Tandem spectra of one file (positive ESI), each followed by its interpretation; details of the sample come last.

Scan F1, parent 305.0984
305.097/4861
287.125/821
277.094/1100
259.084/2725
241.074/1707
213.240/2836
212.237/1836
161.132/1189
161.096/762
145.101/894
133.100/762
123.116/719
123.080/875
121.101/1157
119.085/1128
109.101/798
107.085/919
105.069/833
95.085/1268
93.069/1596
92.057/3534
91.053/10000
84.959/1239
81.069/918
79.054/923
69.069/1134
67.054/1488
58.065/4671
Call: Best ion formula, uncertain: C14H18NaO6+. It comes off at 12.4 min.

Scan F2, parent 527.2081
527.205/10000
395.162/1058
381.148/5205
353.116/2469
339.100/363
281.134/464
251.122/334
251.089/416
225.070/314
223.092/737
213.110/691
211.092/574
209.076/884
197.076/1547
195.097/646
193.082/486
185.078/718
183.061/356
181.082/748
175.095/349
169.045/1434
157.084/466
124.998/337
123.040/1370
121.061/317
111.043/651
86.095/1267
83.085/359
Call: Small ions: 86.095 C5H12N+, 83.085 C6H11+. It comes off at 12.4 min.

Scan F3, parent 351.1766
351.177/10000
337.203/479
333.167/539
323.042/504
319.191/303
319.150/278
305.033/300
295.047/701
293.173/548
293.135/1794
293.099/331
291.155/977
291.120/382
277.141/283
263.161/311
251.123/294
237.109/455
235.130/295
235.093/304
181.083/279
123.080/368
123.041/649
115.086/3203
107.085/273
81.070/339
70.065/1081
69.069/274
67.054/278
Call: Neutral losses: C2H4O2 to 291.155. Small ions: 123.080 C8H11O+, 115.086 C5H11N2O+, 107.085 C8H11+, 81.070 C6H9+, 70.065 C4H8N+, 69.069 C5H9+, 67.054 C5H7+. It comes off at 12.4 min.

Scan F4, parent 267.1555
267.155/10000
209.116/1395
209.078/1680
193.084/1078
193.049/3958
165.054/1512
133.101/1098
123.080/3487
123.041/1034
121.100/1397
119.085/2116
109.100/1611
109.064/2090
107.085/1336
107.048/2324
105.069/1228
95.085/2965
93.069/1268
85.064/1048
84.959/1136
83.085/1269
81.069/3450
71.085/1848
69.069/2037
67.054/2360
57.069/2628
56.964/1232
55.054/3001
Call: Small ions: 109.100 C8H13+, 95.085 C7H11+, 85.064 C5H9O+, 83.085 C6H11+, 81.069 C6H9+, 71.085 C5H11+, 69.069 C5H9+, 67.054 C5H7+, 57.069 C4H9+, 55.054 C4H7+. It comes off at 12.4 min.

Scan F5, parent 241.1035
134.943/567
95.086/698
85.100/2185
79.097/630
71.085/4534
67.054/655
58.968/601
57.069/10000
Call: Ranked ion formulas (unconfirmed): C16H17S+ 0.68. Assuming C16H17S+: assigned ions: 95.086 C7H11+, 71.085 C5H11+, 67.054 C5H7+, 57.069 C4H9+. It comes off at 12.4 min.

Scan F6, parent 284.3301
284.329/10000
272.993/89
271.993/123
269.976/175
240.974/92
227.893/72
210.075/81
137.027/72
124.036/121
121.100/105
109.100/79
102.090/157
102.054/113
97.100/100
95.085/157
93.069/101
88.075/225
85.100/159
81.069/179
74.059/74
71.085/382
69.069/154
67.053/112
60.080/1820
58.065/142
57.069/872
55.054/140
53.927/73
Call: [M]+ of C19H42N; probably cetrimonium, CCCCCCCCCCCCCCCC[N+](C)(C)C or a near isomer. It comes off at 12.4 min.
Candidates for C19H42N [M]+, with the chance of each: cetrimonium, CCCCCCCCCCCCCCCC[N+](C)(C)C (0.73); trimethyl(4,8,12-trimethyltridecyl)azanium, CC(C)CCCC(C)CCCC(C)CCC[N+](C)(C)C (0.06); something else (0.21)
Peak formulas, by exact mass: 55.054 C4H7+; 57.069 C4H9+; 58.065 C3H8N+; 60.080 C3H10N+; 69.069 C5H9+; 71.085 C5H11+; 85.100 C6H13+; 97.100 C7H13+; 284.329 C19H42N+ (precursor)

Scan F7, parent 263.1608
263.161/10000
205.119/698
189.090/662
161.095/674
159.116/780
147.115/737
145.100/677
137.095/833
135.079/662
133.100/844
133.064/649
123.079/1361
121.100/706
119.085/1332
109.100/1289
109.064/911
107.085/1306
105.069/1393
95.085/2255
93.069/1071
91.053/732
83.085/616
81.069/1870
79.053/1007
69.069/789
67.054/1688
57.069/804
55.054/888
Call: Best ion formula, uncertain: C14H24NaO3+. This spectrum alone may not be enough to confirm it. It comes off at 12.4 min.
Peak formulas, by exact mass: 55.054 C4H7+; 57.069 C4H9+; 67.054 C5H7+; 69.069 C5H9+; 79.053 C6H7+; 81.069 C6H9+; 83.085 C6H11+; 91.053 C7H7+; 93.069 C7H9+; 95.085 C7H11+; 105.069 C8H9+; 107.085 C8H11+; 109.064 C7H9O+; 109.100 C8H13+; 119.085 C9H11+; 121.100 C9H13+; 123.079 C8H11O+; 133.064 C9H9O+; 133.100 C10H13+; 135.079 C9H11O+; 137.095 C9H13O+; 145.100 C11H13+; 147.115 C11H15+; 159.116 C12H15+; 161.095 C11H13O+; 205.119 C11H18NaO2+; 263.161 C14H24NaO3+ (precursor)

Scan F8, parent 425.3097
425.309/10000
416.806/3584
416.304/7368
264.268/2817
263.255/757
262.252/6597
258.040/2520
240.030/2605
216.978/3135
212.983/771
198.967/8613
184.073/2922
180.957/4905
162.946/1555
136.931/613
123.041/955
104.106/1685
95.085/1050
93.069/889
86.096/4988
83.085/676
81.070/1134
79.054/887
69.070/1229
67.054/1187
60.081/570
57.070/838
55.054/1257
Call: Small ions: 104.106 C5H14NO+, 95.085 C7H11+, 93.069 C7H9+, 86.096 C5H12N+, 83.085 C6H11+, 81.070 C6H9+, 79.054 C6H7+, 69.070 C5H9+, 67.054 C5H7+, 60.081 C3H10N+, 57.070 C4H9+, 55.054 C4H7+. It comes off at 12.5 min.

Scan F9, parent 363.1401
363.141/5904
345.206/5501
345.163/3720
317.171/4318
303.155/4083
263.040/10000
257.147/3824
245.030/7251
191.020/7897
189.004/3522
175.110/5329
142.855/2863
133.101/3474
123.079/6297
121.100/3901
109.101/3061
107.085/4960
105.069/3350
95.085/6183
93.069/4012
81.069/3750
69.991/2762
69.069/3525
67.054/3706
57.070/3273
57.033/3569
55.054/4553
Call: Best ion formula, uncertain: C17H24NaO7+. It comes off at 12.5 min.
Peak formulas, by exact mass: 55.054 C4H7+; 57.033 C3H5O+; 57.070 C4H9+; 67.054 C5H7+; 69.069 C5H9+; 81.069 C6H9+; 93.069 C7H9+; 95.085 C7H11+; 105.069 C8H9+; 107.085 C8H11+; 109.101 C8H13+; 121.100 C9H13+; 123.079 C8H11O+; 133.101 C10H13+; 175.110 C12H15O+; 363.141 C17H24NaO7+ (precursor)

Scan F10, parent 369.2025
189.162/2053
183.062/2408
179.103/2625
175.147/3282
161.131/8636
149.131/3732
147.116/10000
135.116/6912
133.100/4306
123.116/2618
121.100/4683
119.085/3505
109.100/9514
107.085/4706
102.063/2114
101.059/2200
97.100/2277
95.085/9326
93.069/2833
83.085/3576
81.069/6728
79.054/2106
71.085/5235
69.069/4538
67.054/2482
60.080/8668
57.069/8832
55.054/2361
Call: Best ion formula, uncertain: C21H30NaO4+. This scan alone may not settle the call. It comes off at 12.5 min.
Candidates for C21H30O4 [M+Na]+, with the chance of each: Algestone, CC(=O)C1(O)C(O)CC2C3CCC4=CC(=O)CCC4(C)C3CCC21C (0.15); something else (0.85)
Peak formulas, by exact mass: 55.054 C4H7+; 57.069 C4H9+; 67.054 C5H7+; 69.069 C5H9+; 71.085 C5H11+; 79.054 C6H7+; 81.069 C6H9+; 83.085 C6H11+; 93.069 C7H9+; 95.085 C7H11+; 97.100 C7H13+; 101.059 C5H9O2+; 107.085 C8H11+; 109.100 C8H13+; 119.085 C9H11+; 121.100 C9H13+; 123.116 C9H15+; 133.100 C10H13+; 135.116 C10H15+; 147.116 C11H15+; 149.131 C11H17+; 161.131 C12H17+; 175.147 C13H19+; 179.103 C9H16NaO2+; 183.062 C7H12NaO4+; 189.162 C14H21+

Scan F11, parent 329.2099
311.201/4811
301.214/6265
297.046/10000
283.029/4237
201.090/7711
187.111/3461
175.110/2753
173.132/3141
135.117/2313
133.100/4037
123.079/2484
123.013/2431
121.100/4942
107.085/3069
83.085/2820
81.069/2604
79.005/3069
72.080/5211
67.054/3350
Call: The ion is C21H29O3+. It comes off at 12.5 min.
Candidates, with the chance of each: Avarone A, CC1=CCCC2C1(C)CCC(C)C2(C)CC1=CC(=O)C=C(O)C1=O as [M+H]+ (0.06); Tetrahydrocortisone, CC12CCC(O)CC1CCC1C2C(=O)CC2(C)C1CCC2(O)C(=O)CO as [M+H-2H2O]+ (0.04); something else (0.90)
Peak formulas, by exact mass: 67.054 C5H7+; 81.069 C6H9+; 83.085 C6H11+; 107.085 C8H11+; 121.100 C9H13+; 123.079 C8H11O+; 133.100 C10H13+; 135.117 C10H15+; 173.132 C13H17+; 175.110 C12H15O+; 187.111 C13H15O+; 201.090 C13H13O2+; 301.214 C20H29O2+

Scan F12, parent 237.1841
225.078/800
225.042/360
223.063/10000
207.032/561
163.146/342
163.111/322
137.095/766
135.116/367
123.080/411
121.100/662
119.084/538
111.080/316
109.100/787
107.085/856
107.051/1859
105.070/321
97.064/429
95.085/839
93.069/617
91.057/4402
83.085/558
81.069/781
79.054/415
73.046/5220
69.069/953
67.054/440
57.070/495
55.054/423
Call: Likely formula C15H24O2 ([M+H]+, ion C15H25O2+). Some main peaks are unassigned, so the spectrum may be mixed. It comes off at 12.6 min.

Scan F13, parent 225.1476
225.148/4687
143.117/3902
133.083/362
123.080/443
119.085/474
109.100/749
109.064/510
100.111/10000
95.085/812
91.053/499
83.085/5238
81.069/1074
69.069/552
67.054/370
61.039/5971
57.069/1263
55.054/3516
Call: Best ion formula, uncertain: C13H21O3+. This ion alone may not settle the call. It comes off at 12.6 min.

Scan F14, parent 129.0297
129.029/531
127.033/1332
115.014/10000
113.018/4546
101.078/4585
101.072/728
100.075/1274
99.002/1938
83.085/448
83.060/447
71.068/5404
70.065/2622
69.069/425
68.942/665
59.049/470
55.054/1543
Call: Probably not a sample metabolite as such: magnesium adduct ion, MgC6H5N2+. It comes off at 12.6 min.

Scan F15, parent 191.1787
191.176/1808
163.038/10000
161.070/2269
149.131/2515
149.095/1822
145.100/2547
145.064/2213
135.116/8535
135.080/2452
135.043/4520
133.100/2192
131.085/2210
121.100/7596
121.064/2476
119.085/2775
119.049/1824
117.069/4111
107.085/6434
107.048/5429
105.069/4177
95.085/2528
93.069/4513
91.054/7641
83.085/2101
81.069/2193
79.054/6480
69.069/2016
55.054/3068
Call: The ion is C14H23+. It comes off at 12.7 min.
Peak formulas, by exact mass: 55.054 C4H7+; 69.069 C5H9+; 79.054 C6H7+; 81.069 C6H9+; 83.085 C6H11+; 91.054 C7H7+; 93.069 C7H9+; 95.085 C7H11+; 105.069 C8H9+; 107.085 C8H11+; 119.085 C9H11+; 121.100 C9H13+; 133.100 C10H13+; 135.116 C10H15+; 149.131 C11H17+; 191.176 C14H23+ (precursor)

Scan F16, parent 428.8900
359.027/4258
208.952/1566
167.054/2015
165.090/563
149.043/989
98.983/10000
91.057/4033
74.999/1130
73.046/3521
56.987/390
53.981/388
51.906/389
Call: [M+H]+ of C9H15Cl6O4P; best candidate, uncertain: Tris(1,3-dichloro-2-propyl) phosphate, O=P(OC(CCl)CCl)(OC(CCl)CCl)OC(CCl)CCl. Some main peaks are unassigned, so the spectrum may be mixed. It comes off at 12.7 min.

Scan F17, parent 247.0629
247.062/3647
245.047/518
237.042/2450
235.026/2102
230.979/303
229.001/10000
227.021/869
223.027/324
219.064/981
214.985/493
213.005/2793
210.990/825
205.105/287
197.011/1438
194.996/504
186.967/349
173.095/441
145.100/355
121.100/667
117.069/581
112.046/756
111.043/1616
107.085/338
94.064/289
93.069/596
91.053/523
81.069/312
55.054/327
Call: Small ions: 121.100 C9H13+, 117.069 C9H9+, 111.043 C6H7O2+, 93.069 C7H9+, 91.053 C7H7+. It comes off at 12.7 min.

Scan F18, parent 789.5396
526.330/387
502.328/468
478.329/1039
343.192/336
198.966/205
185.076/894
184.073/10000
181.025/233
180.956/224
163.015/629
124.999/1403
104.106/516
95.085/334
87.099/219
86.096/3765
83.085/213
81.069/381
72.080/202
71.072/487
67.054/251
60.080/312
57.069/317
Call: Small ions: 104.106 C5H14NO+, 86.096 C5H12N+. It comes off at 12.7 min.

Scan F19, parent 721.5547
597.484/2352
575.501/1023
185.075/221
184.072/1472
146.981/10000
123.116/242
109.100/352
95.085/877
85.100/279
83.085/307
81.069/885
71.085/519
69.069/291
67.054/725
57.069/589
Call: Best ion formula, uncertain: C39H79NO8P+. What was isolated is the M+1 isotope of that ion. It comes off at 12.8 min.

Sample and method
Instrument: Orbitrap Fusion Lumos
Run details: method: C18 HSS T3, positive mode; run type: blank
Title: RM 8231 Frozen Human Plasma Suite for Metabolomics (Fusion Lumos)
